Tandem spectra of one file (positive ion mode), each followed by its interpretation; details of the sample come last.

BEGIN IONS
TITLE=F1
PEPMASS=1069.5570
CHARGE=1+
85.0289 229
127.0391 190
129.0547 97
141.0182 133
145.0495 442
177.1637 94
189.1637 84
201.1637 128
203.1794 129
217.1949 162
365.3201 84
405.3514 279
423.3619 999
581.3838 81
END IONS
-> Likely Soyasaponin bg, CC1=C(O)C(=O)CC(OC2CC(C)(C)CC3C4=CCC5C6(C)CCC(OC7OC(C(=O)O)C(O)C(O)C7OC7OC(CO)C(O)C(O)C7OC7OC(C)C(O)C(O)C7O)C(C)(CO)C6CCC5(C)C4(C)CCC23C)O1 or a close isomer (C54H84O21, [M+H]+). Estimated probability 0.81. It comes off at 7.1 min.
Assigned peaks: 423.3619 = C30H47O+; 405.3514 = C30H45+; 365.3201 = C27H41+; 217.1949 = C16H25+; 203.1794 = C15H23+; 201.1637 = C15H21+; 189.1637 = C14H21+; 177.1637 = C13H21+; 145.0495 = C6H9O4+; 141.0182 = C6H5O4+; 129.0547 = C6H9O3+; 127.0391 = C6H7O3+; 85.0289 = C4H5O2+
Ranked candidates for C54H84O21 [M+H]+: Soyasaponin bg, CC1=C(O)C(=O)CC(OC2CC(C)(C)CC3C4=CCC5C6(C)CCC(OC7OC(C(=O)O)C(O)C(O)C7OC7OC(CO)C(O)C(O)C7OC7OC(C)C(O)C(O)C7O)C(C)(CO)C6CCC5(C)C4(C)CCC23C)O1 0.18; none of these 0.82

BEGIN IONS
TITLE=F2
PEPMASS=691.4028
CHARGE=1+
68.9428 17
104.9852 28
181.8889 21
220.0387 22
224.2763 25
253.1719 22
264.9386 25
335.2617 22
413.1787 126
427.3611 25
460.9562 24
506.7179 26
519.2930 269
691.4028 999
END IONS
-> Ion formula probably C36H60NaO11+. A better scan would help confirm this. Estimated probability 0.79. It comes off at 6.8 min.
Assigned peaks: 691.4028 = C36H60NaO11+ precursor; 519.2930 = C27H44NaO8+; 413.1787 = C18H30NaO9+

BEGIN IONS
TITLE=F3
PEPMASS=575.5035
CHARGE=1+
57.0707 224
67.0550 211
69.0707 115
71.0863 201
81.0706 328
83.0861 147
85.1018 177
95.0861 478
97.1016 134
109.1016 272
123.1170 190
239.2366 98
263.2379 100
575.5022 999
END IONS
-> C37H67O4+; most likely C37H68O5 as [M+H-H2O]+. No structure assigned. Estimated probability 0.82. It comes off at 6.9 min.
Assigned peaks: 575.5022 = C37H67O4+ precursor; 263.2379 = C18H31O+; 239.2366 = C16H31O+; 123.1170 = C9H15+; 109.1016 = C8H13+; 97.1016 = C7H13+; 95.0861 = C7H11+; 85.1018 = C6H13+; 83.0861 = C6H11+; 81.0706 = C6H9+; 71.0863 = C5H11+; 69.0707 = C5H9+; 67.0550 = C5H7+; 57.0707 = C4H9+

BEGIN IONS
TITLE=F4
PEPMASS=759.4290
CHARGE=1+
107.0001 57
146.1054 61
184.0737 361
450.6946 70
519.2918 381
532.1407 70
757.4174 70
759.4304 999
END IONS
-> Ion formula probably C48H60N2O4P+. It comes off at 6.9 min.

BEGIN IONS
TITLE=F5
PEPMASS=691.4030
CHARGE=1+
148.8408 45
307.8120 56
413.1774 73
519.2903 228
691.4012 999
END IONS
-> Ion formula probably C36H60NaO11+. A better scan would help confirm this. It comes off at 6.5 min.

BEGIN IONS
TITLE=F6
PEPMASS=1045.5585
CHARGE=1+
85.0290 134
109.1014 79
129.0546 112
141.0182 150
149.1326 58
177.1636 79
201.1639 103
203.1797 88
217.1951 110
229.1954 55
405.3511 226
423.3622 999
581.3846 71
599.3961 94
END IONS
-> C52H85O21+; most likely C52H84O21 as [M+H]+. No structure assigned. Estimated probability 0.89. It comes off at 6.6 min.
Assigned peaks: 599.3961 = C36H55O7+; 581.3846 = C36H53O6+; 423.3622 = C30H47O+; 405.3511 = C30H45+; 229.1954 = C17H25+; 217.1951 = C16H25+; 203.1797 = C15H23+; 201.1639 = C15H21+; 177.1636 = C13H21+; 149.1326 = C11H17+; 141.0182 = C6H5O4+; 129.0546 = C6H9O3+; 109.1014 = C8H13+; 85.0290 = C4H5O2+

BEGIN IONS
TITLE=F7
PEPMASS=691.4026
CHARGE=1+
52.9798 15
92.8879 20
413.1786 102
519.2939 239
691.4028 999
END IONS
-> Ion formula probably C36H60NaO11+. Estimated probability 0.81. It comes off at 6.9 min.
Assigned peaks: 691.4028 = C36H60NaO11+ precursor; 519.2939 = C27H44NaO8+; 413.1786 = C18H30NaO9+

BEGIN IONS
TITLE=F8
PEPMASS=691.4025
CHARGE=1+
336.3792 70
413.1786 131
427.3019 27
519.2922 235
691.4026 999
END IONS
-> Ion formula probably C36H60NaO11+. Estimated probability 0.78. It comes off at 7.0 min.
Assigned peaks: 691.4026 = C36H60NaO11+ precursor; 519.2922 = C27H44NaO8+; 413.1786 = C18H30NaO9+

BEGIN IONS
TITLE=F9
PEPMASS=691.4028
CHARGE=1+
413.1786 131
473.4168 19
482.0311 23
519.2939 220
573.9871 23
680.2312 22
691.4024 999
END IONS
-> Ion formula probably C36H60NaO11+. Estimated probability 0.71. It comes off at 6.9 min.
Assigned peaks: 691.4024 = C36H60NaO11+ precursor; 519.2939 = C27H44NaO8+; 413.1786 = C18H30NaO9+

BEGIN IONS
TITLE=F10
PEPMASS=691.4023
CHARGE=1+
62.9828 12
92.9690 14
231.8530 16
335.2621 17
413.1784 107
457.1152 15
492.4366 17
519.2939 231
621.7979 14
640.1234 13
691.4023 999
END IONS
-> Ion formula probably C36H60NaO11+. A better scan would help confirm this. Estimated probability 0.75. It comes off at 6.7 min.
Assigned peaks: 691.4023 = C36H60NaO11+ precursor; 519.2939 = C27H44NaO8+; 413.1784 = C18H30NaO9+

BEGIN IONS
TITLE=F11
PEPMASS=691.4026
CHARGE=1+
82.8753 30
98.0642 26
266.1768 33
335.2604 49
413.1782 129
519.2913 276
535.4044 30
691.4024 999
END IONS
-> Ion formula probably C36H60NaO11+. A better scan would help confirm this. It comes off at 6.7 min.

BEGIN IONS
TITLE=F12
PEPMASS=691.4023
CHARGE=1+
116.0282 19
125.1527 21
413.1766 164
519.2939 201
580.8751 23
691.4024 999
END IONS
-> Ion formula probably C36H60N4O5PS+. It comes off at 7.1 min.

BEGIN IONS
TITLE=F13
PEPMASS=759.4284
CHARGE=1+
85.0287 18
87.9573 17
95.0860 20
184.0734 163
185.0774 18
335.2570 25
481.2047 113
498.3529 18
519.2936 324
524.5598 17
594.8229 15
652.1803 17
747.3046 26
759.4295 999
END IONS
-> Low-mass fragments fit 95.0860 C7H11+, 85.0287 C4H5O2+. It comes off at 7.1 min.

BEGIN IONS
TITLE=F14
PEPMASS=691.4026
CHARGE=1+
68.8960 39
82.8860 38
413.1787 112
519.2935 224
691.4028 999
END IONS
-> Ion formula probably C36H60NaO11+. Estimated probability 0.76. It comes off at 6.6 min.
Assigned peaks: 691.4028 = C36H60NaO11+ precursor; 519.2935 = C27H44NaO8+; 413.1787 = C18H30NaO9+

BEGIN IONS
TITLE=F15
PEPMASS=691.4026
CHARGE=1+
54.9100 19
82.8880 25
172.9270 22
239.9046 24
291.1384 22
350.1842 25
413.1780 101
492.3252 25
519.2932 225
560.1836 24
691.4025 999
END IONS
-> Ion formula probably C36H60NaO11+. A better scan would help confirm this. Estimated probability 0.79. It comes off at 6.8 min.
Assigned peaks: 691.4025 = C36H60NaO11+ precursor; 519.2932 = C27H44NaO8+; 413.1780 = C18H30NaO9+; 291.1384 = C20H19O2+

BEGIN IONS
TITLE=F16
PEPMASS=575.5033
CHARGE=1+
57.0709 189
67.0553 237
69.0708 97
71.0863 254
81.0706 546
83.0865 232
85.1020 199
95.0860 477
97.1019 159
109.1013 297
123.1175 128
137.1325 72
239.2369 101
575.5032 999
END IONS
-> C37H67O4+; most likely C37H68O5 as [M+H-H2O]+. No structure assigned. Estimated probability 0.82. It comes off at 6.9 min.
Assigned peaks: 575.5032 = C37H67O4+ precursor; 239.2369 = C16H31O+; 137.1325 = C10H17+; 123.1175 = C9H15+; 109.1013 = C8H13+; 97.1019 = C7H13+; 95.0860 = C7H11+; 85.1020 = C6H13+; 83.0865 = C6H11+; 81.0706 = C6H9+; 71.0863 = C5H11+; 69.0708 = C5H9+; 67.0553 = C5H7+; 57.0709 = C4H9+

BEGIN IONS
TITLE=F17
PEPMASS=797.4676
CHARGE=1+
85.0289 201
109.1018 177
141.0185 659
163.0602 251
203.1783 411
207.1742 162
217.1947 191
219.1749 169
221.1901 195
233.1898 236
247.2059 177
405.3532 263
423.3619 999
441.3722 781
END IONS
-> Tentatively Soyasaponin III, CC1(C)CC(O)C2(C)CCC3(C)C(=CCC4C5(C)CCC(OC6OC(C(=O)O)C(O)C(O)C6OC6OC(CO)C(O)C(O)C6O)C(C)(CO)C5CCC43C)C2C1 or a related isomer (C42H68O14, [M+H]+). Estimated probability 0.52. It comes off at 6.7 min.
Assigned peaks: 441.3722 = C30H49O2+; 423.3619 = C30H47O+; 405.3532 = C30H45+; 247.2059 = C17H27O+; 233.1898 = C16H25O+; 221.1901 = C15H25O+; 219.1749 = C15H23O+; 217.1947 = C16H25+; 207.1742 = C14H23O+; 163.0602 = C6H11O5+; 141.0185 = C6H5O4+; 109.1018 = C8H13+; 85.0289 = C4H5O2+
Ranked candidates for C42H68O14 [M+H]+: Soyasaponin III, CC1(C)CC(O)C2(C)CCC3(C)C(=CCC4C5(C)CCC(OC6OC(C(=O)O)C(O)C(O)C6OC6OC(CO)C(O)C(O)C6O)C(C)(CO)C5CCC43C)C2C1 0.29; none of these 0.71

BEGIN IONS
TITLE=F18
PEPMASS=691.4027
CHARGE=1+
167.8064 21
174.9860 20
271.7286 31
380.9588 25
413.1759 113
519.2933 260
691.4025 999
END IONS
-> Ion formula probably C36H60NaO11+. A better scan would help confirm this. Estimated probability 0.79. It comes off at 6.8 min.
Assigned peaks: 691.4025 = C36H60NaO11+ precursor; 519.2933 = C27H44NaO8+; 174.9860 = C3H4NaO7+

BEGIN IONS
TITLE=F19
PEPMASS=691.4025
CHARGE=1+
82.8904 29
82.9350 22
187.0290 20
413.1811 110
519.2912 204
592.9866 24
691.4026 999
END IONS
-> Ion formula probably C36H60NaO11+. A better scan would help confirm this. It comes off at 7.0 min.

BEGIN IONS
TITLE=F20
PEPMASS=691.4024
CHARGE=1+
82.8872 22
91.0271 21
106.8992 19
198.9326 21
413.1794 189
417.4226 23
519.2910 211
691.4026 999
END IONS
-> Ion formula probably C36H60NaO11+. A better scan would help confirm this. It comes off at 7.1 min.

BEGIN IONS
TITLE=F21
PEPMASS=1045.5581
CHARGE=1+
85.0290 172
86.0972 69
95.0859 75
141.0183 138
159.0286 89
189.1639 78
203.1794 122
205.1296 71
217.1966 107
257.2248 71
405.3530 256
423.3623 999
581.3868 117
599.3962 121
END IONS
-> C52H85O21+; most likely C52H84O21 as [M+H]+. No structure assigned. Estimated probability 0.85. It comes off at 6.6 min.
Assigned peaks: 599.3962 = C36H55O7+; 581.3868 = C36H53O6+; 423.3623 = C30H47O+; 405.3530 = C30H45+; 203.1794 = C15H23+; 189.1639 = C14H21+; 159.0286 = C6H7O5+; 141.0183 = C6H5O4+; 95.0859 = C7H11+; 85.0290 = C4H5O2+

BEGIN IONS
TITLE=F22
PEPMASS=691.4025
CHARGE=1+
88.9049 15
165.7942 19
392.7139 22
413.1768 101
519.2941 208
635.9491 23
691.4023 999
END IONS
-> Ion formula probably C36H60NaO11+. A better scan would help confirm this. Estimated probability 0.79. It comes off at 7.0 min.
Assigned peaks: 691.4023 = C36H60NaO11+ precursor; 519.2941 = C27H44NaO8+

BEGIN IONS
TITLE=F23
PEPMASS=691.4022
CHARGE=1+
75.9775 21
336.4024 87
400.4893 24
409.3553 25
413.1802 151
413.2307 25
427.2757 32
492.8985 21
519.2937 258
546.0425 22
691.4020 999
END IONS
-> Ion formula probably C36H60NaO11+. A better scan would help confirm this. Estimated probability 0.77. It comes off at 7.0 min.
Assigned peaks: 691.4020 = C36H60NaO11+ precursor; 519.2937 = C27H44NaO8+; 413.2307 = C23H34NaO5+

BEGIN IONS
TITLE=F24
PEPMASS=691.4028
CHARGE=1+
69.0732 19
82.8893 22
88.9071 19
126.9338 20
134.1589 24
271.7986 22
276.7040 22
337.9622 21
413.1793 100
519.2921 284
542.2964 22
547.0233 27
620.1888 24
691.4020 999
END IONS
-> Ion formula probably C36H60NaO11+. A better scan would help confirm this. Estimated probability 0.79. It comes off at 6.9 min.
Assigned peaks: 691.4020 = C36H60NaO11+ precursor; 519.2921 = C27H44NaO8+; 413.1793 = C18H30NaO9+

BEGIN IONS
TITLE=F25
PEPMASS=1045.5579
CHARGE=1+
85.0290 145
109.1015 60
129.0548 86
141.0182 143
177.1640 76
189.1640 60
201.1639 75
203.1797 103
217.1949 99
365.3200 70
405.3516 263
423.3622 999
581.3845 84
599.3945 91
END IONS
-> C52H85O21+; most likely C52H84O21 as [M+H]+. No structure assigned. Estimated probability 0.90. It comes off at 6.6 min.
Assigned peaks: 599.3945 = C36H55O7+; 581.3845 = C36H53O6+; 423.3622 = C30H47O+; 405.3516 = C30H45+; 365.3200 = C27H41+; 217.1949 = C16H25+; 203.1797 = C15H23+; 201.1639 = C15H21+; 189.1640 = C14H21+; 177.1640 = C13H21+; 141.0182 = C6H5O4+; 129.0548 = C6H9O3+; 109.1015 = C8H13+; 85.0290 = C4H5O2+

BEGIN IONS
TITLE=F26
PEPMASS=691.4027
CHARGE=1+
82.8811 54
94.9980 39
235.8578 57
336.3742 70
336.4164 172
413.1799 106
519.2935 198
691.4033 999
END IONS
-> Ion formula probably C36H60NaO11+. A better scan would help confirm this. It comes off at 6.6 min.

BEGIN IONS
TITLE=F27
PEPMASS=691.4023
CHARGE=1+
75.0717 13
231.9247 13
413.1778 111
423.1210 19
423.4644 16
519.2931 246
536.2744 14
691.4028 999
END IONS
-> Ion formula probably C36H60NaO11+. A better scan would help confirm this. Estimated probability 0.75. It comes off at 6.7 min.
Assigned peaks: 691.4028 = C36H60NaO11+ precursor; 519.2931 = C27H44NaO8+; 413.1778 = C18H30NaO9+

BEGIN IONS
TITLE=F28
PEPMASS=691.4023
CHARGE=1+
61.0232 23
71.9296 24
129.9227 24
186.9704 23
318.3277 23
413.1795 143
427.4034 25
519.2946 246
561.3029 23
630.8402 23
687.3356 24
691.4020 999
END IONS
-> Ion formula probably C36H60NaO11+. A better scan would help confirm this. Estimated probability 0.79. It comes off at 6.8 min.
Assigned peaks: 691.4020 = C36H60NaO11+ precursor; 561.3029 = C29H46NaO9+; 413.1795 = C18H30NaO9+

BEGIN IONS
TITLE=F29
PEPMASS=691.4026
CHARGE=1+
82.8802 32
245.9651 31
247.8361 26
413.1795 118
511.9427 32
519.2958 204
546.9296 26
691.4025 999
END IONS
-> Ion formula probably C36H60NaO11+. A better scan would help confirm this. Estimated probability 0.75. It comes off at 6.6 min.
Assigned peaks: 691.4025 = C36H60NaO11+ precursor; 413.1795 = C18H30NaO9+

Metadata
Source given for the study: Viridiplantae
Instrument: Orbitrap Fusion
Setting: botanical garden, adult live plants
Title: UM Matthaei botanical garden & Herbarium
Tags: Plant peptides
